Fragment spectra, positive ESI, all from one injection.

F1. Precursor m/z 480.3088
372.759   4, 340.294   9, 339.289   100, 184.073   10 "C5H15NO4P+", 135.117   4 "C10H15+", 121.102   3, 109.101   5 "C8H13+", 104.107   83 "C5H14NO+", 101.060   9 "C5H9O2+", 97.102   7 "C7H13+", 95.086   8 "C7H11+", 89.060   8 "C4H9O2+", 86.097   7 "C5H12N+", 85.102   3, 85.029   8 "C4H5O2+", 83.086   11 "C6H11+", 81.070   4 "C6H9+", 71.086   9 "C5H11+", 69.071   13 "C5H9+", 59.050   9 "C3H7O+", 57.071   13 "C4H9+", 57.034   3
-> The ion is C23H47NO7P+. Eluted at 26.3 min.

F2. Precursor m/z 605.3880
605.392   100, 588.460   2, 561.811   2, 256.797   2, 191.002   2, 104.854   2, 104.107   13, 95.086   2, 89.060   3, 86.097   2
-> Fragments with one fitting formula: 104.107 C5H14NO+, 89.060 C4H9O2+, 86.097 C5H12N+. Eluted at 26.2 min.

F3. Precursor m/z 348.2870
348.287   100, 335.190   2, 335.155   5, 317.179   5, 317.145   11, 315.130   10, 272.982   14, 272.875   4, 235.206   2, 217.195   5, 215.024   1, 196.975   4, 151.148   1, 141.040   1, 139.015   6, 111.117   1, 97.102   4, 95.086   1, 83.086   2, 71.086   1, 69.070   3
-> Fragments with one fitting formula: 151.148 C11H19+, 111.117 C8H15+, 97.102 C7H13+, 95.086 C7H11+, 83.086 C6H11+, 71.086 C5H11+, 69.070 C5H9+. Eluted at 27.0 min.

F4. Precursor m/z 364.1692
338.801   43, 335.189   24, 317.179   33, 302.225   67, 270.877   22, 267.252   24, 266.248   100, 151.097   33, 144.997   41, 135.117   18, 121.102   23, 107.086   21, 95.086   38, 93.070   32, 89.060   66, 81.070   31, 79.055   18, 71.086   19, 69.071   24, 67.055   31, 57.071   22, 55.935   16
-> Fragments with one fitting formula: 135.117 C10H15+, 121.102 C9H13+, 107.086 C8H11+, 95.086 C7H11+, 93.070 C7H9+, 89.060 C4H9O2+, 81.070 C6H9+, 79.055 C6H7+, 71.086 C5H11+, 69.071 C5H9+. Eluted at 27.1 min.

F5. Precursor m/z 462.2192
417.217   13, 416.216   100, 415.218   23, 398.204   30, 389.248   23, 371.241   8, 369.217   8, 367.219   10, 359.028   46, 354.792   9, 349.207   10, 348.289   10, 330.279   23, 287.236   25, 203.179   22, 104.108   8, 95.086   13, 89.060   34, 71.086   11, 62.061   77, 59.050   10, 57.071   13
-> Precursor loses CH2O2 to 416.216, CH2O2 + H2O to 398.204. Fragments with one fitting formula: 104.108 C5H14NO+, 95.086 C7H11+, 89.060 C4H9O2+, 71.086 C5H11+, 57.071 C4H9+. Eluted at 26.1 min.

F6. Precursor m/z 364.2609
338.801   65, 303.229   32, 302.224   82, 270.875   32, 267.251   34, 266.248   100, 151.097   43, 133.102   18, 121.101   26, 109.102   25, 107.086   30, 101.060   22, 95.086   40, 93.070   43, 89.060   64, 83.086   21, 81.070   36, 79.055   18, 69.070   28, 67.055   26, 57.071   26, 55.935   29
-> Fragments with one fitting formula: 133.102 C10H13+, 121.101 C9H13+, 109.102 C8H13+, 107.086 C8H11+, 101.060 C5H9O2+, 95.086 C7H11+, 93.070 C7H9+, 89.060 C4H9O2+, 83.086 C6H11+, 81.070 C6H9+, 79.055 C6H7+, 69.070 C5H9+, 67.055 C5H7+. Eluted at 27.0 min.

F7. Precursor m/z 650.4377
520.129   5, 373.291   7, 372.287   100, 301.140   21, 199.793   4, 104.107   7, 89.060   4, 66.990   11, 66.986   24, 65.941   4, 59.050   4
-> Fragments with one fitting formula: 104.107 C5H14NO+. Ranked ion formulas (unconfirmed): C35H60N3O8+, score 0.29. Eluted at 26.1 min.

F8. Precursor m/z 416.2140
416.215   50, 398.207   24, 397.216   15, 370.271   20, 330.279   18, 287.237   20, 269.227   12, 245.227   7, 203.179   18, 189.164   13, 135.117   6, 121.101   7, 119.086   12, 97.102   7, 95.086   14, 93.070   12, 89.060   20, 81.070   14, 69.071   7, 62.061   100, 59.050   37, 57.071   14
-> Fragments with one fitting formula: 135.117 C10H15+, 121.101 C9H13+, 119.086 C9H11+, 97.102 C7H13+, 95.086 C7H11+, 93.070 C7H9+, 89.060 C4H9O2+, 81.070 C6H9+, 57.071 C4H9+. Eluted at 26.1 min.

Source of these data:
Organism: Bathymodiolus gladius
MS platform: Q Exactive
Preparation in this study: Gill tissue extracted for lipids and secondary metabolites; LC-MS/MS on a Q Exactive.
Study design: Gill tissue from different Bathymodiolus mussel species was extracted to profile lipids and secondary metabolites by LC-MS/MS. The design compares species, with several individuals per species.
Material: gill tissue
Title: Bathymodiolus comp
Keywords: metabolomics
